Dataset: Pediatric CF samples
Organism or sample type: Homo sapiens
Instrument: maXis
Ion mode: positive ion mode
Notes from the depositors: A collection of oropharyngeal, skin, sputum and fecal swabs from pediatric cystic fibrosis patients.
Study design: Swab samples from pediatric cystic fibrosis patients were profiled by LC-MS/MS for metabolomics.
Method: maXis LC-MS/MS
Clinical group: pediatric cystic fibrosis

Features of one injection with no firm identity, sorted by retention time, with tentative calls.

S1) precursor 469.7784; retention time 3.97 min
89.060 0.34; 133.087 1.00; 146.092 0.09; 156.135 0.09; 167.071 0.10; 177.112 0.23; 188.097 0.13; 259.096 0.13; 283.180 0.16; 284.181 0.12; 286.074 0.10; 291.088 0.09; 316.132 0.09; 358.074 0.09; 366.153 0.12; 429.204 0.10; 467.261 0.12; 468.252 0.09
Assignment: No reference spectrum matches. No formula scored well. By mass alone: 167.071 C9H11O3+, 146.092 C5H12N3O2+.

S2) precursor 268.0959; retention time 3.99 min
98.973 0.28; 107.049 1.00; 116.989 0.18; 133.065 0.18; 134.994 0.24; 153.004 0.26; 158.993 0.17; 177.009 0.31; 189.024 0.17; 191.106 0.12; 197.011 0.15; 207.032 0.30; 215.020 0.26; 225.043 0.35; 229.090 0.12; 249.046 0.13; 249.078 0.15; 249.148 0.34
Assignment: Best ion formula, uncertain: C16H14NO3+.

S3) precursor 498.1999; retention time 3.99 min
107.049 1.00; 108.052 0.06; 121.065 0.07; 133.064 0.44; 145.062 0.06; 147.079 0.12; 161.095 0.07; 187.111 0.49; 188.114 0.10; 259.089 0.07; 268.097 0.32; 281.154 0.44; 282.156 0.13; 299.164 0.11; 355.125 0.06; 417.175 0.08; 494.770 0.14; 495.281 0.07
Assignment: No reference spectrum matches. No formula scored well. By mass alone: 121.065 C8H9O+, 107.049 C7H7O+.

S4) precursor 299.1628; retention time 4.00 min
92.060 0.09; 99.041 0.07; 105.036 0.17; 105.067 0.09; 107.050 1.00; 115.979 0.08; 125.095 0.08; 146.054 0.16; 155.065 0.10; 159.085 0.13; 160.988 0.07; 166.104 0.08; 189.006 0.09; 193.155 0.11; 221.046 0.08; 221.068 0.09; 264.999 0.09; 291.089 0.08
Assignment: Ion formula C19H23O3+; adduct and structure open. This scan alone may not settle the call.

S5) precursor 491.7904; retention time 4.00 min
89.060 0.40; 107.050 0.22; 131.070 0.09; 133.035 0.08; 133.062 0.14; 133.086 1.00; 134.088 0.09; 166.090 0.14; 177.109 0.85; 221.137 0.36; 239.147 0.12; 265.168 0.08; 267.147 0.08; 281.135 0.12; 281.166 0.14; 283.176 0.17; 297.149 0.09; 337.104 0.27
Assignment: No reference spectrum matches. No formula scored well. By mass alone: 133.086 C6H13O3+, 131.070 C6H11O3+. Commonly read as 133.086 (polyethylene glycol unit), though other structures fit.

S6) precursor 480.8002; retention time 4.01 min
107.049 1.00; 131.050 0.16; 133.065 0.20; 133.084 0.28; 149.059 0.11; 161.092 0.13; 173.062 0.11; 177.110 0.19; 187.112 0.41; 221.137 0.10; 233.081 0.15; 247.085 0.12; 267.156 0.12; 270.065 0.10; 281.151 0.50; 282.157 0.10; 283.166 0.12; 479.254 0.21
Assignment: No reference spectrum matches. No formula scored well. By mass alone: 161.092 C6H13N2O3+.

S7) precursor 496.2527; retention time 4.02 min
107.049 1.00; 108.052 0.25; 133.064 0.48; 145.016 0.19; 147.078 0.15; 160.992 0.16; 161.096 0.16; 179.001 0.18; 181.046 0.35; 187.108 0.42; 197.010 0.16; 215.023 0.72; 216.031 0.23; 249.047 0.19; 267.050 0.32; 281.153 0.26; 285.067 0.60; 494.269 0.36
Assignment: Ion formula C25H38NO9+; adduct and structure open. This scan alone may not settle the call.

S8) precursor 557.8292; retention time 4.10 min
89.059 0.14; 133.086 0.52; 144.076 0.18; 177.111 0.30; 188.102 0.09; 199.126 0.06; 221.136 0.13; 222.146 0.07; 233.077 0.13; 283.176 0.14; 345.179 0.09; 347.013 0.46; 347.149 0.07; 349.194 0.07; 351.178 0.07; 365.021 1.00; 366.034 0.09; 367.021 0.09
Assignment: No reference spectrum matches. No formula scored well. By mass alone: 133.086 C6H13O3+, 89.059 C4H9O2+. Commonly read as 133.086 (polyethylene glycol unit), though other structures fit.

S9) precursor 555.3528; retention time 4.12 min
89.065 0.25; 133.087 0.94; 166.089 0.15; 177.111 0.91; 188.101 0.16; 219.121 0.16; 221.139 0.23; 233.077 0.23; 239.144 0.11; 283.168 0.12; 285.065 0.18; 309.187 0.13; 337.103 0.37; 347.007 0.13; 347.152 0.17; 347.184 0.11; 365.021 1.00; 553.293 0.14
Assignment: Best ion formula, uncertain: C30H51O9+. This scan alone may not settle the call. Some main peaks are unassigned, so the spectrum may be mixed.

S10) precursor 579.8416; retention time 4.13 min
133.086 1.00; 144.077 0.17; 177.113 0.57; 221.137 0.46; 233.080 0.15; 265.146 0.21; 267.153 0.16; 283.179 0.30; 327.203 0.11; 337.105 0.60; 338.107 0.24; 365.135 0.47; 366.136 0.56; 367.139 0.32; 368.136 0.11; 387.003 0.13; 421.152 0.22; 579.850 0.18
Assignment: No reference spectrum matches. No formula scored well. By mass alone: 133.086 C6H13O3+. Commonly read as 133.086 (polyethylene glycol unit), though other structures fit.

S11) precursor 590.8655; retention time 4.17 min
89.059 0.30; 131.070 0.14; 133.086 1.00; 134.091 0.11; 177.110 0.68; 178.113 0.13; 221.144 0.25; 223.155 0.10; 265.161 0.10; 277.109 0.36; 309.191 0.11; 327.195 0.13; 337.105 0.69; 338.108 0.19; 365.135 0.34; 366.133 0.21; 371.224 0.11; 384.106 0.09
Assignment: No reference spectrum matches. No formula scored well. By mass alone: 133.086 C6H13O3+, 131.070 C6H11O3+, 89.059 C4H9O2+. Commonly read as 133.086 (polyethylene glycol unit), 89.059 (polyethylene glycol unit), though other structures fit.

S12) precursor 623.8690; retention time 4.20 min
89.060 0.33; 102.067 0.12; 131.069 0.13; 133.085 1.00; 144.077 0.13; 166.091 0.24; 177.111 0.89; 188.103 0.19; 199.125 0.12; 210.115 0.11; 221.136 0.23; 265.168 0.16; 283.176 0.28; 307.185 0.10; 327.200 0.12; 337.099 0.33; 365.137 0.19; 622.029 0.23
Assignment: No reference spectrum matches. No formula scored well. By mass alone: 89.060 C4H9O2+. Commonly read as 89.060 (polyethylene glycol unit), though other structures fit.

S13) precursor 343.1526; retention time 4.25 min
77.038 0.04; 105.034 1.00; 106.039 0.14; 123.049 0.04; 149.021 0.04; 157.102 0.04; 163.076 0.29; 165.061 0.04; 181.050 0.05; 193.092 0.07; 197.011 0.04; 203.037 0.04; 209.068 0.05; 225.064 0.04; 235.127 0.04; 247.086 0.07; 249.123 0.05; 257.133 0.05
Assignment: Tentatively Di(propylene glycol) dibenzoate, CC(COCC(C)OC(=O)c1ccccc1)OC(=O)c1ccccc1 or a related isomer (C20H22O5, [M+H]+). Class: Benzene and substituted derivatives.
Assigned peaks: m/z 105.034 C7H5O+; m/z 163.076 C10H11O2+; m/z 181.050 C9H9O4+
Chance of each structure for C20H22O5 [M+H]+: Di(propylene glycol) dibenzoate, CC(COCC(C)OC(=O)c1ccccc1)OC(=O)c1ccccc1: 43%; 2-(2-benzoyloxypropoxy)propyl benzoate, CC(COC(=O)c1ccccc1)OCC(C)OC(=O)c1ccccc1: 12%; 3-(2-benzoyloxypropoxy)propyl benzoate, CC(COCCCOC(=O)c1ccccc1)OC(=O)c1ccccc1: 12%; not listed: 33%

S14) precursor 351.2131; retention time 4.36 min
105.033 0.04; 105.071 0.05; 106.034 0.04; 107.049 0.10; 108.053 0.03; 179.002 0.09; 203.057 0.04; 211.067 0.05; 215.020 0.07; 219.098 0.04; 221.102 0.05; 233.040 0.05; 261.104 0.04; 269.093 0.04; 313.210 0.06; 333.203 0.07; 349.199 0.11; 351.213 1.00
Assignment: Best ion formula, uncertain: C18H32NaO5+. This spectrum alone may not be enough to confirm it.

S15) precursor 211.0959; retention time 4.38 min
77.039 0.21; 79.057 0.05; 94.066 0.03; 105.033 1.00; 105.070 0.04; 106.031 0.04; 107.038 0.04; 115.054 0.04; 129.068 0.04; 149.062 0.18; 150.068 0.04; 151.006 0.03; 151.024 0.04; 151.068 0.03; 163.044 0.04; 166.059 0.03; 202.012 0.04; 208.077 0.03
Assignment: [M+H]+ of C11H14O4, probably 2-(2-Hydroxyethoxy)ethyl benzoate, O=C(OCCOCCO)c1ccccc1. Class: Benzene and substituted derivatives. This scan alone may not settle the call.
Assigned peaks: m/z 77.039 C6H5+ phenyl; m/z 105.033 C7H5O+ benzoyl; m/z 105.070 C8H9+
Chance of each structure for C11H14O4 [M+H]+: 2-(2-Hydroxyethoxy)ethyl benzoate, O=C(OCCOCCO)c1ccccc1: 71%; not listed: 29%

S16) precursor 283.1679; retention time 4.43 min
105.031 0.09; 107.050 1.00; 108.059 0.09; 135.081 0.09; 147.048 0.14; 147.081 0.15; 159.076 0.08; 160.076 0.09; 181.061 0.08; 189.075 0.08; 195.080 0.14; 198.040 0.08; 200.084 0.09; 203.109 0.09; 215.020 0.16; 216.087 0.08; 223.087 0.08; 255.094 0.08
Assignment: Best ion formula, uncertain: C19H23O2+. This scan alone may not settle the call.

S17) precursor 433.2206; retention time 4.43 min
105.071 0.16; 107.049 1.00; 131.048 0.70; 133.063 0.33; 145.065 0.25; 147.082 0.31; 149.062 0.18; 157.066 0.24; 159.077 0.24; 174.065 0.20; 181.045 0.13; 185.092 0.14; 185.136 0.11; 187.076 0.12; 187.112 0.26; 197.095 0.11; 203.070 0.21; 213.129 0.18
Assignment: C24H33O7+; most likely C24H32O7 as [M+H]+. No structure assigned.

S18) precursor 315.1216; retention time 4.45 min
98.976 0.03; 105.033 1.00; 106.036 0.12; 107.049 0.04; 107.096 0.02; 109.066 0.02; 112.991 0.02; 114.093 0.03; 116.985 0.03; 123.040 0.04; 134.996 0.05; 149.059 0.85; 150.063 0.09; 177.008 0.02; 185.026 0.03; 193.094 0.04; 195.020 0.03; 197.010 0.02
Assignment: [M+H]+ of C18H18O5; probably Diethylene glycol dibenzoate, O=C(OCCOCCOC(=O)c1ccccc1)c1ccccc1 or a near isomer. Class: Benzene and substituted derivatives.
Assigned peaks: m/z 105.033 C7H5O+; m/z 149.059 C9H9O2+
Chance of each structure for C18H18O5 [M+H]+: Diethylene glycol dibenzoate, O=C(OCCOCCOC(=O)c1ccccc1)c1ccccc1: 47%; not listed: 53%

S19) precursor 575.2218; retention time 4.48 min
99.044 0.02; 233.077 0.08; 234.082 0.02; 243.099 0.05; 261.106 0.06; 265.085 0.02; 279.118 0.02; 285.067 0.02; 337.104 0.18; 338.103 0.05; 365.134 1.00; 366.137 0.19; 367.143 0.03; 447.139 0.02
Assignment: C31H36NaO9+; most likely C31H36O9 as [M+Na]+. No structure assigned. This scan alone may not settle the call.
Assigned peaks: m/z 233.077 C11H14NaO4+; m/z 243.099 C13H16NaO3+; m/z 337.104 C18H18NaO5+; m/z 365.134 C20H22NaO5+

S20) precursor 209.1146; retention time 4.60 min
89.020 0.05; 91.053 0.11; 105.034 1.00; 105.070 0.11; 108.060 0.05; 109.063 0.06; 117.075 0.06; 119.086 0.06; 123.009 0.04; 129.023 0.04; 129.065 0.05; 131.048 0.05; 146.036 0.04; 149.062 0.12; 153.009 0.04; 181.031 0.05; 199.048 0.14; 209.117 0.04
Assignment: Best ion formula, uncertain: C10H18NaO3+. This scan alone may not settle the call.

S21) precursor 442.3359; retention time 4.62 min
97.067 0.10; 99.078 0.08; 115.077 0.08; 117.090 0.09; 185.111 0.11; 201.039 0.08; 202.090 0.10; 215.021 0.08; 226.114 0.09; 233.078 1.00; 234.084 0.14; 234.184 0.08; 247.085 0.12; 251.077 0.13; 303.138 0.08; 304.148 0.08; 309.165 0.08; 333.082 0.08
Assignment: Best ion formula, uncertain: C21H48NO8+. Some main peaks are unassigned, so the spectrum may be mixed.

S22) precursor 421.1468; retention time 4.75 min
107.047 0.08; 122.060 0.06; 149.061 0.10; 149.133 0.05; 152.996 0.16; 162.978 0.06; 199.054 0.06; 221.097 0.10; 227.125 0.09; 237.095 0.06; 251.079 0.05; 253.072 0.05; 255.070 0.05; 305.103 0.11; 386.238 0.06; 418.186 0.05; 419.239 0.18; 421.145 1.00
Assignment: Best ion formula, uncertain: C19H26NaO9+. This scan alone may not settle the call.

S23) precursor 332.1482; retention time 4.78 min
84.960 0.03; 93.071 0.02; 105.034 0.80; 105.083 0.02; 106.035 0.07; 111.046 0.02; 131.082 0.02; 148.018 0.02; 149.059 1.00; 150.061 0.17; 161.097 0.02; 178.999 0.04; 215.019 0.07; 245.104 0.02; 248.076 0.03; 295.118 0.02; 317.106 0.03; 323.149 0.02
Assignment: [M+NH4]+ of C18H18O5: Diethylene glycol dibenzoate, O=C(OCCOCCOC(=O)c1ccccc1)c1ccccc1. Class: Benzene and substituted derivatives. This scan alone may not settle the call.
Assigned peaks: m/z 105.034 C7H5O+ benzoyl; m/z 149.059 C9H9O2+
Chance of each structure for C18H18O5 [M+NH4]+: Diethylene glycol dibenzoate, O=C(OCCOCCOC(=O)c1ccccc1)c1ccccc1: 91%; not listed: 9%

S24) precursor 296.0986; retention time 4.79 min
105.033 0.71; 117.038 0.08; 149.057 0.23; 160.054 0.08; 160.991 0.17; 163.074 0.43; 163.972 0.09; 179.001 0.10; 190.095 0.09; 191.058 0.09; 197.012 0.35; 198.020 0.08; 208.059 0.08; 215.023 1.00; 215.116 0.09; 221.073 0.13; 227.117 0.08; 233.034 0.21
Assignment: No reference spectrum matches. No formula scored well.

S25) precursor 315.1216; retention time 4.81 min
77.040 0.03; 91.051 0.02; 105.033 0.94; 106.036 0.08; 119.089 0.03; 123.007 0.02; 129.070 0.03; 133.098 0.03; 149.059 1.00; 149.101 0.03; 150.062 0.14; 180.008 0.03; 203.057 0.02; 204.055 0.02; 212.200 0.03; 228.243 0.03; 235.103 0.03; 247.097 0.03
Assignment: [M+H]+ of C18H18O5; best candidate, uncertain: Diethylene glycol dibenzoate, O=C(OCCOCCOC(=O)c1ccccc1)c1ccccc1. Class: Benzene and substituted derivatives. This scan alone may not settle the call.
Assigned peaks: m/z 105.033 C7H5O+; m/z 149.059 C9H9O2+
Chance of each structure for C18H18O5 [M+H]+: Diethylene glycol dibenzoate, O=C(OCCOCCOC(=O)c1ccccc1)c1ccccc1: 68%; not listed: 32%
